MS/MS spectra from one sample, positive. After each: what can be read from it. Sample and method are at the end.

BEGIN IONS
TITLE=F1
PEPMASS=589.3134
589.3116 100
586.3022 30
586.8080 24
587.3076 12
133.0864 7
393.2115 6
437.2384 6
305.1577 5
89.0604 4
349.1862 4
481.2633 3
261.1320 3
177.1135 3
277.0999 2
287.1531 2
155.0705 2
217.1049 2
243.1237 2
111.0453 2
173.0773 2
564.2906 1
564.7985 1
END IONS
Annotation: By mass alone: 155.0705 C8H11O3+. Elutes at 3.8 min.

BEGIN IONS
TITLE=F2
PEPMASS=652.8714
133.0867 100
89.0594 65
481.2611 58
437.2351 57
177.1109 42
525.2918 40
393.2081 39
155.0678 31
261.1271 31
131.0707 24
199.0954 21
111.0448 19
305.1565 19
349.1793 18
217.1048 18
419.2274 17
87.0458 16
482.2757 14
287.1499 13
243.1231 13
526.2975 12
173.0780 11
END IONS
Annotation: By mass alone: 131.0707 C6H11O3+, 89.0594 C4H9O2+. Elutes at 3.9 min.

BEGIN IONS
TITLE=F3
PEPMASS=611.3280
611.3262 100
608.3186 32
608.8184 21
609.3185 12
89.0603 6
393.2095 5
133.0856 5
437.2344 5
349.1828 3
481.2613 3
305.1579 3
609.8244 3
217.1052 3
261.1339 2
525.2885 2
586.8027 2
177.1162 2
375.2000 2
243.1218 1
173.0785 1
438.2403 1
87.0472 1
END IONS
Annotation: By mass alone: 89.0603 C4H9O2+. Elutes at 3.8 min.

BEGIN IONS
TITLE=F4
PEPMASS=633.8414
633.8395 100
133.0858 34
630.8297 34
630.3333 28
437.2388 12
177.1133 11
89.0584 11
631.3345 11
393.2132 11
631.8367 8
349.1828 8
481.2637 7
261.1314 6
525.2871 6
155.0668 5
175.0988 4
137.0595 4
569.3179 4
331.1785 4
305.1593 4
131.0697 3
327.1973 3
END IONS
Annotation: Unassigned. Elutes at 3.9 min.

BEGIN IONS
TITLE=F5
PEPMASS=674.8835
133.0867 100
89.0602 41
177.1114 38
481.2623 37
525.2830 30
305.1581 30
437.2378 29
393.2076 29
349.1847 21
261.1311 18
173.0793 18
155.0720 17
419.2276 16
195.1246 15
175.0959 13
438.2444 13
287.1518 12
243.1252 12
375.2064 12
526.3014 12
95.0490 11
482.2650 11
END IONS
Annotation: By mass alone: 95.0490 C6H7O+, 89.0602 C4H9O2+. Elutes at 3.9 min.

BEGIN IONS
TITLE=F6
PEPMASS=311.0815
156.0773 100 C6H10N3O2+ (*Nc1cc(OC)nc(OC)n1)
156.0118 40 C6H6NO2S+ (*S(=O)(=O)c1ccc(N)cc1)
108.0449 36 C6H6NO+
92.0499 18 C6H6N+ (*c1ccc(N)cc1)
311.0810 18 C12H15N4O4S+ precursor
245.1038 12 C12H13N4O2+ (loss of H2O2S)
154.0620 11 C8H10O3+•
173.0591 9
218.0240 8
155.0697 8 C8H11O3+
157.0797 7
141.0538 5 C7H9O3+
230.0809 4
127.0505 3
END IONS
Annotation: Likely Sulfadimethoxine, COc1cc(NS(=O)(=O)c2ccc(N)cc2)nc(OC)n1 (C12H14N4O4S, [M+H]+). Likely class: Benzene and substituted derivatives. Elutes at 3.9 min.
Possible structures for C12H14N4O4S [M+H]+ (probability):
Sulfadimethoxine, COc1cc(NS(=O)(=O)c2ccc(N)cc2)nc(OC)n1: 0.79
sulphamoprine, COc1cc(OC)nc(NS(=O)(=O)c2ccc(N)cc2)n1: 0.09
Sulfadoxine, COc1ncnc(NS(=O)(=O)c2ccc(N)cc2)c1OC: 0.05
something else: 0.07

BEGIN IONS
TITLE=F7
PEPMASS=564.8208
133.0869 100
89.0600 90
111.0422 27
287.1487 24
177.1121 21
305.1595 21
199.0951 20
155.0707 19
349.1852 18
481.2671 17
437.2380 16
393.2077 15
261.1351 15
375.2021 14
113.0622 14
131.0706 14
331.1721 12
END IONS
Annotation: By mass alone: 155.0707 C8H11O3+, 131.0706 C6H11O3+, 89.0600 C4H9O2+. Elutes at 3.8 min.

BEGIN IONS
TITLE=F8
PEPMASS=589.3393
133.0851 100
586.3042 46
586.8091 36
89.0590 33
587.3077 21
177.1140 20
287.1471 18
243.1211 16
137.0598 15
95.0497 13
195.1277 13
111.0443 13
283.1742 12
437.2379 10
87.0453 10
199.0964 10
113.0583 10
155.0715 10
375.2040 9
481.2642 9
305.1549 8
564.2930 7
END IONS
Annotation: By mass alone: 111.0443 C6H7O2+, 95.0497 C6H7O+, 89.0590 C4H9O2+. Elutes at 3.8 min.

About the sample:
Organism or sample type: Leptospira
Instrument: maXis
Strain: Paris
Medium: minimal medium
Method: C18 LC-MS/MS positive mode, maXis
Study: Leptospira-media-test
Keywords: Leptospira media
Accession: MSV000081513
